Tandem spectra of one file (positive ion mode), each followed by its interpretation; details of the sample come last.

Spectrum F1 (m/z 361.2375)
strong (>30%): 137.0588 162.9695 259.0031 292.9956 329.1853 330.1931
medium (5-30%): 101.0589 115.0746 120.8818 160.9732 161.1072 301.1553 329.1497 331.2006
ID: Ion formula C22H33O4+; adduct and structure open. This scan alone may not settle the call. Retention time: 7.2 min.

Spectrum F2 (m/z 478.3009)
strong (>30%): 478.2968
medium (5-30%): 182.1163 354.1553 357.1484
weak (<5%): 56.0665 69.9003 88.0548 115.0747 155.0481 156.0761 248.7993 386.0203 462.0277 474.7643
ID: Ion formula C23H44NO9+; adduct and structure open. This scan alone may not settle the call. Retention time: 6.7 min.

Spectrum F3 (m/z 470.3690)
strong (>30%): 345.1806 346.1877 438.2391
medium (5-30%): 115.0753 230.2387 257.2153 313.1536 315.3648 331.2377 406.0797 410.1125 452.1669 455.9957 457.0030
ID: Ion formula C23H52NO8+; adduct and structure open. This scan alone may not settle the call. Retention time: 6.5 min.

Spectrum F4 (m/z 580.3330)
strong (>30%): 117.0541 [C5H9O3+] 121.0643 [C8H9O+] 165.0901 [C10H13O2+]
medium (5-30%): 59.0491 [C3H7O+] 89.0593 [C4H9O2+] 93.0693 [C7H9+] 147.0791 [C10H11O+] 161.0794 [C7H13O4+] 209.1163 [C12H17O3+] 455.2132
weak (<5%): 87.0434 [C4H7O2+] 133.0852 196.0971 455.2700
ID: Tentatively COC(=O)COCCOCCOCCOCCOCCOCCOCCOCCOCCOc1ccccc1 (C27H46O12, [M+NH4]+). Likely class: Phenol ethers. Retention time: 7.2 min.
Chance of each structure for C27H46O12 [M+NH4]+: COC(=O)COCCOCCOCCOCCOCCOCCOCCOCCOCCOc1ccccc1: 0.55; O=C(O)CCOCCOCCOCCOCCOCCOCCOCCOCCOCCOc1ccccc1: 0.06; something else: 0.39

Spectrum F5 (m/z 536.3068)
strong (>30%): 117.0541 [C5H9O3+] 121.0643 [C8H9O+] 165.0905 [C10H13O2+]
medium (5-30%): 93.0696 [C7H9+] 147.0797 [C10H11O+] 161.0800 [C7H13O4+] 209.1173 527.9960 536.2992 [C25H46NO11+ (precursor)]
weak (<5%): 59.0493 [C3H7O+] 87.0437 [C4H7O2+] 89.0596
ID: Tentatively COC(=O)COCCOCCOCCOCCOCCOCCOCCOCCOc1ccccc1 (C25H42O11, [M+NH4]+). Likely class: Phenol ethers. Retention time: 7.2 min.
Chance of each structure for C25H42O11 [M+NH4]+: COC(=O)COCCOCCOCCOCCOCCOCCOCCOCCOc1ccccc1: 0.57; O=C(O)CCOCCOCCOCCOCCOCCOCCOCCOCCOc1ccccc1: 0.08; something else: 0.35

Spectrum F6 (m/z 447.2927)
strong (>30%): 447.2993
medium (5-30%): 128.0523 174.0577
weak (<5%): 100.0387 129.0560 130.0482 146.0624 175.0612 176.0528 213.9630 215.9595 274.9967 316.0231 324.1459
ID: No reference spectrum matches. Formula: undetermined. Fragments with one fitting formula: 100.0387 C4H6NO2+. Retention time: 6.6 min.

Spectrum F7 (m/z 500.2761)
strong (>30%): 131.0698 [C6H11O3+] 194.1170 [C11H16NO2+] 317.1850 [C18H25N2O3+] 375.1902 [C20H27N2O5+]
medium (5-30%): 73.0642 [C4H9O+] 117.0539 [C5H9O3+] 129.0902 [C7H13O2+] 145.0855 [C7H13O3+] 175.0965 [C8H15O4+]
weak (<5%): 182.0804 [C9H12NO3+]
ID: Tentative composition C27H38N3O6+. Retention time: 7.0 min.

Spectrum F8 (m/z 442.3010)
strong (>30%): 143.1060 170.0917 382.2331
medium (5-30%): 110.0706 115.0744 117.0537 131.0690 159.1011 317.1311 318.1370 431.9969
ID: Tentative composition C20H44NO9+. The call may need more than this one scan. Retention time: 6.8 min.

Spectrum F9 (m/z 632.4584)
strong (>30%): 131.0697 [C6H11O3+]
medium (5-30%): 73.0643 [C4H9O+] 117.0541 [C5H9O3+] 145.0850 [C7H13O3+] 175.0964 [C8H15O4+]
weak (<5%): 83.0840 87.0439 [C4H7O2+] 89.0595 [C4H9O2+] 101.0593 129.0903 [C7H13O2+] 133.0858 [C6H13O3+] 148.9044 180.1035 189.9807
ID: Tentative composition C30H66NO12+. Retention time: 7.1 min.

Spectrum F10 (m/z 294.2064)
strong (>30%): 294.2051 [C17H28NO3+ (precursor)]
medium (5-30%): 74.0596 [C3H8NO+]
weak (<5%): 91.0537 [C7H7+] 202.0970 203.1040 235.1221 253.1331 276.1960 277.1327
ID: Likely formula C17H27NO3 ([M+H]+, ion C17H28NO3+). This scan alone may not settle the call. Retention time: 6.9 min.
Chance of each structure for C17H27NO3 [M+H]+: C=C1CCCC2(C)CC3OC(=O)C(CNCCO)C3CC12 (in silico): 0.15; something else: 0.85

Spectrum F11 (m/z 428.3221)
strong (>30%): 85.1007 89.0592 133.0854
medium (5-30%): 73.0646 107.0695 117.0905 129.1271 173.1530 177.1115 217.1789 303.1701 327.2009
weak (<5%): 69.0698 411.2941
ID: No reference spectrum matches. Formula: undetermined. Fragments with one fitting formula: 173.1530 C10H21O2+, 133.0854 C6H13O3+, 129.1271 C8H17O+, 117.0905 C6H13O2+, 107.0695 C4H11O3+, 89.0592 C4H9O2+, 85.1007 C6H13+, 73.0646 C4H9O+. Retention time: 7.3 min.

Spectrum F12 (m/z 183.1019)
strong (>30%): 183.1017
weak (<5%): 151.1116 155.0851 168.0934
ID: Ion formula C10H15O3+; adduct and structure open. This scan alone may not settle the call. Retention time: 6.5 min.

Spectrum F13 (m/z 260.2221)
strong (>30%): 88.0752 [C4H10NO+] 106.0857 [C4H12NO2+ from *N(CCO)CCO] 199.1687 [C12H23O2+ loss of C2H7NO]
medium (5-30%): 242.2108 [C14H28NO2+ loss of H2O] 260.2214 [C14H30NO3+ (precursor)]
weak (<5%): 70.0647 71.0851 89.0784 107.0891 155.1426 200.1721
ID: [M+H]+ of C14H29NO3, probably N,N-bis(2-hydroxyethyl)decanamide, CCCCCCCCCC(=O)N(CCO)CCO. Likely class: Fatty Acyls. Retention time: 7.3 min.
Chance of each structure for C14H29NO3 [M+H]+: N,N-bis(2-hydroxyethyl)decanamide, CCCCCCCCCC(=O)N(CCO)CCO: 0.77; something else: 0.23

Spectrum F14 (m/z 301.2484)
strong (>30%): 238.2159 [C15H28NO+ loss of CH5NO2] 256.2262 [C15H30NO2+ loss of CH3NO]
medium (5-30%): 184.1690 [C11H22NO+] 273.1593 283.2736 290.0148
weak (<5%): 85.0281 115.0746 138.8202 227.1837 241.2515 242.1469 277.0068 282.0099
ID: Tentatively CCCCCCCCCCCNC(CCC(N)=O)C(=O)O or a related isomer (C16H32N2O3, [M+H]+). Retention time: 6.7 min.
Chance of each structure for C16H32N2O3 [M+H]+: CCCCCCCCCCCNC(CCC(N)=O)C(=O)O: 0.35; CCCCCCCCCNCC(=O)NC(C(=O)O)C(C)C: 0.07; something else: 0.58

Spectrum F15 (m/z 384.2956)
strong (>30%): 85.1006 [C6H13+] 89.0592 [C4H9O2+] 133.0854 [C6H13O3+] 191.1064 [C12H15O2+] 315.1580
medium (5-30%): 85.0279 [C4H5O2+] 99.0434 [C5H7O2+] 129.1265 [C8H17O+] 173.1527 [C10H21O2+] 177.1110 [C8H17O4+] 177.1390 256.0955 352.1565 352.2176
ID: Tentative composition C18H42NO7+. Likely class: Organooxygen compounds. Retention time: 7.2 min.

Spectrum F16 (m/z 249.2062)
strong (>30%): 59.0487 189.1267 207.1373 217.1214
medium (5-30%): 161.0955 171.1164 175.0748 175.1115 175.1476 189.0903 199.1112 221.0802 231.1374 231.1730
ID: Tentative composition C13H29O4+. The call may need more than this one scan. Retention time: 7.3 min.

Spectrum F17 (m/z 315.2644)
strong (>30%): 212.2001 [C13H26NO+]
medium (5-30%): 208.0599 255.1121 270.2057 [C15H28NO3+ loss of C2H7N] 283.1094 283.1423 315.2650 [C17H35N2O3+ (precursor)]
ID: Tentative composition C17H35N2O3+. This scan alone may not settle the call. Retention time: 6.6 min.

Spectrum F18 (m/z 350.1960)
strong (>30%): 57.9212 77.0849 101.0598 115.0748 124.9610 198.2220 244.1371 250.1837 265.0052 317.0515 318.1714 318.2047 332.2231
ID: Tentative composition C19H28NO5+. This scan alone may not settle the call. Retention time: 6.8 min.

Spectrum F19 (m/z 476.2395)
strong (>30%): 476.2368 [C24H34N3O7+ (precursor)]
medium (5-30%): 277.1174 [C14H17N2O4+] 309.1433 [C15H21N2O5+] 351.1538 [C17H23N2O6+] 416.2163 [C22H30N3O5+ loss of C2H4O2] 444.2112 [C23H30N3O6+ loss of CH4O]
weak (<5%): 126.0911 [C7H12NO+] 245.0899 278.0996 291.1329 [C15H19N2O4+] 310.1278 [C15H20NO6+] 319.1279 [C16H19N2O5+] 333.1429 [C17H21N2O5+] 352.1771
ID: Tentative composition C24H34N3O7+. Retention time: 6.9 min.

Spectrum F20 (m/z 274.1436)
strong (>30%): 274.1429 [C16H20NO3+ (precursor)]
medium (5-30%): 189.0538 [C11H9O3+ loss of C5H11N] 256.2624
weak (<5%): 86.0959 [C5H12N+] 112.0757 [C6H10NO+] 123.0434 [C7H7O2+] 137.0599 [C8H9O2+] 152.1065 [C9H14NO+] 161.0597 [C10H9O2+] 171.0441 200.1064 [C13H14NO+ loss of C3H6O2] 200.1636 203.0692 [C12H11O3+ loss of C4H9N] 238.2529
ID: Tentatively O=C(C=CC=Cc1ccc(O)c(O)c1)N1CCCCC1 (C16H19NO3, [M+H]+). Retention time: 6.6 min.
Chance of each structure for C16H19NO3 [M+H]+: O=C(C=CC=Cc1ccc(O)c(O)c1)N1CCCCC1: 0.60; something else: 0.40

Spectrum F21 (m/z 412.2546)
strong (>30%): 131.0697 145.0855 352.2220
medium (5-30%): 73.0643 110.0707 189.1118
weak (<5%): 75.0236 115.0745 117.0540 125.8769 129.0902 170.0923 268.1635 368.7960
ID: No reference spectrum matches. Formula: undetermined. Fragments with one fitting formula: 145.0855 C7H13O3+, 131.0697 C6H11O3+, 110.0707 C5H8N3+, 73.0643 C4H9O+. Retention time: 7.0 min.

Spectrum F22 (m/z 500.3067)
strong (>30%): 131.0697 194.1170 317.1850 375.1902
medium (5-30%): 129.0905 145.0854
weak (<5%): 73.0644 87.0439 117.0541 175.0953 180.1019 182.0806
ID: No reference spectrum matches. Formula: undetermined. Fragments with one fitting formula: 145.0854 C7H13O3+, 131.0697 C6H11O3+, 129.0905 C7H13O2+. Retention time: 7.0 min.

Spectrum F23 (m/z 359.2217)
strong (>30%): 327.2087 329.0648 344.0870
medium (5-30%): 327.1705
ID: Ion formula C22H31O4+; adduct and structure open. This scan alone may not settle the call. Retention time: 6.8 min.

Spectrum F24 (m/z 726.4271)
strong (>30%): 163.0746 [C10H11O2+]
medium (5-30%): 89.0591 [C4H9O2+] 133.0853 [C6H13O3+]
weak (<5%): 91.0541 231.1368
ID: Tentative composition C32H65NNaO15+. This ion alone may not settle the call. Retention time: 6.6 min.

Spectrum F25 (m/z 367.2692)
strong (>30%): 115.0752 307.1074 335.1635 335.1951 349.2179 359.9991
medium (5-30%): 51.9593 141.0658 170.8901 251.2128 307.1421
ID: Tentative composition C18H39O7+. This scan alone may not settle the call. Retention time: 7.2 min.

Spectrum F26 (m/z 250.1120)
strong (>30%): 182.0490 [C6H8N5S+ loss of C5H8] 250.1111 [C11H16N5S+ (precursor)]
medium (5-30%): 183.0527 194.0489 [C7H8N5S+ loss of C4H8]
weak (<5%): 69.0695 195.0523
ID: Tentatively N-(3-methylbut-2-enyl)-2-methylsulfanyl-7H-purin-6-amine, CSc1nc(NCC=C(C)C)c2[nH]cnc2n1 (C11H15N5S, [M+H]+). Retention time: 6.8 min.
Chance of each structure for C11H15N5S [M+H]+: N-(3-methylbut-2-enyl)-2-methylsulfanyl-7H-purin-6-amine, CSc1nc(NCC=C(C)C)c2[nH]cnc2n1: 0.62; something else: 0.38

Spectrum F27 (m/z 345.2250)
strong (>30%): 345.2227 [C16H34NaO6+ (precursor)]
weak (<5%): 99.0437 [C5H7O2+] 313.1523
ID: Tentative composition C16H34NaO6+. This ion alone may not settle the call. Retention time: 7.1 min.

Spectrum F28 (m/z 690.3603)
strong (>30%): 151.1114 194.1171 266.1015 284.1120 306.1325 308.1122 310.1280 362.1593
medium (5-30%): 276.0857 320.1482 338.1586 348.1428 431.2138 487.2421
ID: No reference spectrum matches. Candidate ion formulas, none certain: C35H52N3O11+ (score 0.11, explains 100%). Fragments with one fitting formula: 151.1114 C10H15O+. Retention time: 7.1 min.

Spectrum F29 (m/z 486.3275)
strong (>30%): 117.0538 [C5H9O3+] 131.0696 [C6H11O3+] 143.1060 [C8H15O2+] 145.0850 [C7H13O3+] 159.1009 [C8H15O3+] 361.1746
medium (5-30%): 101.0591 [C5H9O2+] 175.0953 [C8H15O4+] 180.1008 [C10H14NO2+] 221.1275 366.1909 378.0384 454.2281 479.9955
ID: Likely formula C22H44O10 ([M+NH4]+, ion C22H48NO10+). This scan alone may not settle the call. Retention time: 6.9 min.
Chance of each structure for C22H44O10 [M+NH4]+: CCCCCC(=O)OCCOCCOCCOCCOCCOCCOCCOCCO: 0.46; something else: 0.54

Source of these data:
Source given for the study: environmental samples
Instrument: LTQ Orbitrap Elite
Material: seawater or river water, PPL solid-phase extract
Data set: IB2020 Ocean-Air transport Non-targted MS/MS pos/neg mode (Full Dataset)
